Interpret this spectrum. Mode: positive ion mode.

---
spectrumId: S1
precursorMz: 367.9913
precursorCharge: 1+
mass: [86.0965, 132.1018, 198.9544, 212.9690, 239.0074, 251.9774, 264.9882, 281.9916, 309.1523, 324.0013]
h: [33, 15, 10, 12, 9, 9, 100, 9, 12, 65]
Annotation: Reads as iron adduct ion (FeC9H14NO11+). This scan alone may not settle the call. It comes off at 462 s.

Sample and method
Organism or sample type: Rattus norvegicus
MS platform: Q Exactive
Preparation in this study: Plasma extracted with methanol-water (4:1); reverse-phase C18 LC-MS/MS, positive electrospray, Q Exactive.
Study design: Rat plasma metabolomics from a sleep study in Sprague-Dawley rats. Design crosses diet (prebiotic vs control chow), circadian disruption (CDR vs normal light-dark cycle) and social defeat (SD vs home cage control).
Extract: methanol-water (4:1)
Method: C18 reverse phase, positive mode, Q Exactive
Time: day 60
Light cycle: normal light-dark
Material: blood plasma
Latitude and longitude as deposited: 40.10 N, 102.50 W
Strain: Sprague-Dawley
Treatment: prebiotic diet
Dataset: ONR Primary - Rat - plasma
Tags: GNPS, ONR, sleep, metabolomics
